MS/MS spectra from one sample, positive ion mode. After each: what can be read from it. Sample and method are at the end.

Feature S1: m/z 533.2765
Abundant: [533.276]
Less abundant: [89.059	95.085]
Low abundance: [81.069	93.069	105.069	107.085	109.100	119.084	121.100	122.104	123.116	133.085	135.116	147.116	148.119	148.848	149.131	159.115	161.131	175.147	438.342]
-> Tentative formulas, best first: C29H41O9+, score 0.25. Small ions: 147.116 C11H15+, 109.100 C8H13+, 95.085 C7H11+, 89.059 C4H9O2+. The spectrum may be mixed. Elutes at 369 s. Collision energy 27.

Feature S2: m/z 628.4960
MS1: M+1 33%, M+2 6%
Abundant: [89.059 [C4H9O2+]	133.085 [C6H13O3+]	177.111 [C8H17O4+]	279.230 [C18H31O2+]]
Less abundant: [81.069 [C6H9+]	131.069 [C6H11O3+]	148.826	148.837	148.847	148.858	195.137 [C12H19O2+]	221.138 [C10H21O5+]	277.214 [C18H29O2+]	288.920	295.224 [C18H31O3+]	297.241 [C18H33O3+]	371.226 [C16H35O9+]	415.251 [C18H39O10+]]
Low abundance: [148.889	259.204 [C18H27O+]	261.220 [C18H29O+]	571.568]
-> [M+NH4]+ of C32H66O10; a weak lead is CCCCCCCCCCCCCCOCCOCCOCCOCCOCCOCCOCCOCCOCCO or something close to it. Confidence 0.60. Elutes at 371 s. Collision energy 27.
Candidates for C32H66O10 [M+NH4]+, with the chance of each: CCCCCCCCCCCCCCOCCOCCOCCOCCOCCOCCOCCOCCOCCO: 0.60 | something else: 0.40

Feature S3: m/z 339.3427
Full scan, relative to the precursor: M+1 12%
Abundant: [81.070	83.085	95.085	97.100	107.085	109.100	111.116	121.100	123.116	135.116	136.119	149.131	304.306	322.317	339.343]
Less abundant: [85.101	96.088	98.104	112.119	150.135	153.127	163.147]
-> Precursor loses H2O + NH3 to 304.306. Small ions: 123.116 C9H15+, 111.116 C8H15+, 109.100 C8H13+, 107.085 C8H11+, 97.100 C7H13+, 95.085 C7H11+, 85.101 C6H13+, 83.085 C6H11+, 81.070 C6H9+. Elutes at 374 s. Collision energy 27.

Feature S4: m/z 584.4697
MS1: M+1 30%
Abundant: [89.059 [C4H9O2+]	133.085 [C6H13O3+]	177.111 [C8H17O4+]	371.225 [C16H35O9+]]
Less abundant: [221.136 [C10H21O5+]	283.173 [C12H27O7+]]
Low abundance: [90.976	239.146 [C10H23O6+]	327.198 [C14H31O8+]	470.339]
-> [M+NH4]+ of C30H62O9; a weak lead is CCCCCCCCCCCCCCOCCOCCOCCOCCOCCOCCOCCOCCO or something close to it. Class: Organooxygen compounds. Confidence 0.59. Elutes at 374 s. Collision energy 27.
Candidates for C30H62O9 [M+NH4]+, with the chance of each: CCCCCCCCCCCCCCOCCOCCOCCOCCOCCOCCOCCOCCO: 0.59 | something else: 0.41

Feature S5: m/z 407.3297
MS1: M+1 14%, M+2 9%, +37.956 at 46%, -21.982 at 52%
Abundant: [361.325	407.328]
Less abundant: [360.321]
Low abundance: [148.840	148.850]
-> Best ion formula, uncertain: C23H45NNaO3+. What was isolated is the M+1 isotope of that ion. Elutes at 376 s. Collision energy 27.

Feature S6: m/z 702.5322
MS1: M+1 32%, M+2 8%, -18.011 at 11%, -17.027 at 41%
Abundant: [89.059 [C4H9O2+]	133.085 [C6H13O3+]	226.950]
Less abundant: [129.065	131.069 [C6H11O3+]	155.075	155.099	176.061	177.111 [C8H17O4+]	184.072	202.018 [C3H8NO9+]	221.137 [C10H21O5+]	406.420	503.305 [C22H47O12+]]
-> [M+NH4]+ of C35H72O12; a weak lead is CCCCCCCCCCCCCOCCOCCOCCOCCOCCOCCOCCOCCOCCOCCOCCO or something close to it. Class: Organooxygen compounds. Confidence 0.51. Elutes at 380 s. Collision energy 27.
Candidates for C35H72O12 [M+NH4]+, with the chance of each: CCCCCCCCCCCCCOCCOCCOCCOCCOCCOCCOCCOCCOCCOCCOCCO: 0.46 | something else: 0.54

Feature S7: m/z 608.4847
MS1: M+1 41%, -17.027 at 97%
Abundant: [95.085 [C7H11+]	212.164 [C12H22NO2+]	277.214 [C18H29O2+]	279.230 [C18H31O2+]	309.276 [C20H37O2+]	459.344	473.361	555.439 [C36H59O4+ (2 H2O + NH3 lost)]	573.449 [C36H61O5+ (H2O + NH3 lost)]]
Less abundant: [81.069 [C6H9+]	89.059	97.101 [C7H13+]	133.085	135.116 [C10H15+]	161.132 [C12H17+]	291.230 [C19H31O2+]	387.325 [C26H43O2+]	439.355	441.336	457.367	590.476 [C36H64NO5+ (H2O lost)]	608.485 [C36H66NO6+ precursor]]
-> Best ion formula, uncertain: C36H66NO6+. This ion alone may not settle the call. Confidence 0.84. Elutes at 381 s. Collision energy 27.

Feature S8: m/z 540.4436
Abundant: [89.059	133.085	327.199 [C14H31O8+]]
Less abundant: [177.111	239.147 [C10H23O6+]]
Low abundance: [221.136]
-> [M+NH4]+ of C28H58O8; a weak lead is CCCCCCCCCCCCCCOCCOCCOCCOCCOCCOCCOCCO or something close to it. Class: Organooxygen compounds. Confidence 0.59. The spectrum may be mixed. Elutes at 381 s. Collision energy 27.
Candidates for C28H58O8 [M+NH4]+, with the chance of each: CCCCCCCCCCCCCCOCCOCCOCCOCCOCCOCCOCCO: 0.59 | something else: 0.41

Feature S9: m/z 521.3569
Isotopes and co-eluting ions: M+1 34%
Abundant: [461.336 [C30H46NaO2+ (C2H4O2 lost)]]
Less abundant: [521.357 [C32H50NaO4+ precursor]]
-> Best ion formula, uncertain: C32H50NaO4+. Confidence 0.64. Elutes at 382 s. Collision energy 27.

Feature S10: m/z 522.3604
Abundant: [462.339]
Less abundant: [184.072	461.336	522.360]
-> The ion is C26H53NO7P+. A better scan would help confirm this. Elutes at 383 s. Collision energy 27.

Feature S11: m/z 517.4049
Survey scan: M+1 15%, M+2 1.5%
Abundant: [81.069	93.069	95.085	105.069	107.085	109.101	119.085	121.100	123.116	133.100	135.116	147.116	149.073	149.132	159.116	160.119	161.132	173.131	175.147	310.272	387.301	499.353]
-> Small ions: 161.132 C12H17+, 149.132 C11H17+, 147.116 C11H15+, 135.116 C10H15+, 133.100 C10H13+, 123.116 C9H15+, 121.100 C9H13+, 119.085 C9H11+, 109.101 C8H13+, 107.085 C8H11+, 105.069 C8H9+, 95.085 C7H11+, 93.069 C7H9+, 81.069 C6H9+. Elutes at 383 s. Collision energy 27.

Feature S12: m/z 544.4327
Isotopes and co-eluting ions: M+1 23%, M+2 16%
Abundant: [133.100 [C10H13+]]
Less abundant: [81.069 [C6H9+]	105.069 [C8H9+]	121.100 [C9H13+]	145.100 [C11H13+]	146.981	147.116 [C11H15+]	149.132 [C11H17+]	153.090 [C9H13O2+]	159.116 [C12H15+]	161.132 [C12H17+]	171.101 [C9H15O3+]	187.147 [C14H19+]	213.147 [C12H21O3+]	231.157 [C12H23O4+]]
Low abundance: [95.085 [C7H11+]	109.101 [C8H13+]	123.116 [C9H15+]	127.074 [C7H11O2+]	189.162 [C14H21+]	195.137 [C12H19O2+]	509.184]
-> Best ion formula, uncertain: C34H58NO4+. A better scan would help confirm this. Confidence 0.69. Elutes at 384 s. Collision energy 27.
Candidates for C34H54O4 [M+NH4]+, with the chance of each: Betulin diacetate, C=C(C)C1CCC2(COC(C)=O)CCC3(C)C(CCC4C5(C)CCC(OC(C)=O)C(C)(C)C5CCC43C)C12: 0.20 | C=C(C)C1CCC2(C)CCC3(C)C(CCC4C5(C)CCC(OC(C)=O)C(C)(COC(C)=O)C5CCC43C)C12: 0.03 | something else: 0.77

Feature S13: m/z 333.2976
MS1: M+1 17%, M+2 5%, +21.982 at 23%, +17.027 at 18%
Abundant: [85.101 [C6H13+]]
Less abundant: [80.947	83.085 [C6H11+]	89.059	117.090 [C6H13O2+]	123.952	125.069	133.082	148.825	148.836	148.847	148.857	148.868	167.026	183.020	266.975]
-> Best ion formula, uncertain: C19H41O4+. Confidence 0.69. Elutes at 385 s. Collision energy 27.
Candidates for C19H40O4 [M+H]+, with the chance of each: 2-[2-(2-tridecoxyethoxy)ethoxy]ethanol, CCCCCCCCCCCCCOCCOCCOCCO: 0.09 | 1-[1-(1-decoxypropan-2-yloxy)propan-2-yloxy]propan-2-ol, CCCCCCCCCCOCC(C)OCC(C)OCC(C)O: 0.09 | something else: 0.82

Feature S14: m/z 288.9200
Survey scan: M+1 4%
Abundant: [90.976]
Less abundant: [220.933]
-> Reads as inorganic or metal-containing ion. Confidence 0.65. Elutes at 386 s. Collision energy 27.

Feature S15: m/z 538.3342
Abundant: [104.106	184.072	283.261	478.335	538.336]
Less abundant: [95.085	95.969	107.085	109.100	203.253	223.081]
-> Tentative formulas, best first: C29H48NO8+, score 0.14. Small ions: 107.085 C8H11+, 104.106 C5H14NO+, 95.085 C7H11+. Elutes at 386 s. Collision energy 27.

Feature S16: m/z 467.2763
Abundant: [133.100 [C10H13+]	149.095 [C10H13O+]]
Less abundant: [89.059	102.067	133.085	137.095 [C9H13O+]	147.079 [C10H11O+]	153.090 [C9H13O2+]	171.100 [C9H15O3+]	177.111]
Low abundance: [80.054	187.110 [C13H15O+]	295.317]
-> Best ion formula, uncertain: C29H39O5+. Class: Benzene and substituted derivatives. Confidence 0.68. The spectrum may be mixed. Elutes at 387 s. Collision energy 27.
Candidates, with the chance of each: CCCc1ccc(C2OC(C(O)CO)C3OC(c4ccc(CCC)cc4)OC(CCC)C3O2)cc1 as [M+H-H2O]+: 0.30 | CCCc1ccc(C2OC3C(CCC)OC4COC(c5ccc(CCC)cc5)OC3C4O2)cc1 as [M+H]+: 0.04 | something else: 0.66

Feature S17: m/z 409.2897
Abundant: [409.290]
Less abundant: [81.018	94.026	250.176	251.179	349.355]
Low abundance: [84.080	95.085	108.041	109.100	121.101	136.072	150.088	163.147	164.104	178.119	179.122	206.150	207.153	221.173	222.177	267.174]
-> Small ions: 121.101 C9H13+, 109.100 C8H13+, 95.085 C7H11+, 84.080 C5H10N+. The spectrum may be mixed. Elutes at 388 s. Collision energy 27.

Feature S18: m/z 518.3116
Abundant: [137.059 [C8H9O2+]	217.015 [C8H9O5S+]]
Less abundant: [81.069 [C6H9+]	93.069 [C7H9+]	95.085 [C7H11+]	105.069 [C8H9+]	107.085 [C8H11+]	109.101 [C8H13+]	119.085 [C9H11+]	121.101 [C9H13+]	123.116 [C9H15+]	133.100 [C10H13+]	135.116 [C10H15+]	145.100 [C11H13+]	147.116 [C11H15+]	149.131 [C11H17+]	159.116 [C12H15+]	161.131 [C12H17+]	175.147 [C13H19+]	311.275 [C20H39S+]	388.305 [C21H42NO5+]	500.356]
-> Best ion formula, uncertain: C26H48NO7S+. Confidence 0.69. The spectrum may be mixed. Elutes at 388 s. Collision energy 27.

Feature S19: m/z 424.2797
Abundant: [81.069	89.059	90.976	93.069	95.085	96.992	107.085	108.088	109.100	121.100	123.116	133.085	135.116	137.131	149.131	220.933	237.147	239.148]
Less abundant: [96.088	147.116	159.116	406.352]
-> Small ions: 121.100 C9H13+, 95.085 C7H11+, 93.069 C7H9+, 89.059 C4H9O2+, 81.069 C6H9+. The spectrum may be mixed. Elutes at 389 s. Collision energy 27.

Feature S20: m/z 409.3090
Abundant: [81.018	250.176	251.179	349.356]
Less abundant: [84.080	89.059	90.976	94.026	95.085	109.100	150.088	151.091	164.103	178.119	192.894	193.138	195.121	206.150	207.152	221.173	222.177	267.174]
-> Small ions: 109.100 C8H13+, 95.085 C7H11+, 89.059 C4H9O2+, 84.080 C5H10N+. The spectrum may be mixed. Elutes at 390 s. Collision energy 27.

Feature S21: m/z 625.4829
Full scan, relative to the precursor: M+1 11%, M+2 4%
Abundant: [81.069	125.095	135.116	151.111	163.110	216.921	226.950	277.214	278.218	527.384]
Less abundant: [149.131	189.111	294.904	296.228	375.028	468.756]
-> Small ions: 135.116 C10H15+, 81.069 C6H9+. Elutes at 390 s. Collision energy 27.

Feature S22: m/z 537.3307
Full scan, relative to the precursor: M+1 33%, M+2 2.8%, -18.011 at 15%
Abundant: [463.351 [C32H47O2+ (H3KO2 lost)]]
Less abundant: [477.330	537.332 [C32H50KO4+ precursor]]
-> Ion C32H50KO4+, likely [M+K]+ of C32H50O4; structure open. This ion alone may not settle the call. Confidence 0.76. Elutes at 391 s. Collision energy 27.

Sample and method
Species: Helicoverpa armigera
Acquired on: Thermo Fusion Tribrid Orbitrap
This injection: method: positive mode; medium: artificial diet; time: early response (0.5-6 h); material: whole larvae; treatment: artificial diet (control); chromatography: Reversed phase; ACQUITY UPLC HSS T3 (100 x 2.1mm,1.8um)
Project: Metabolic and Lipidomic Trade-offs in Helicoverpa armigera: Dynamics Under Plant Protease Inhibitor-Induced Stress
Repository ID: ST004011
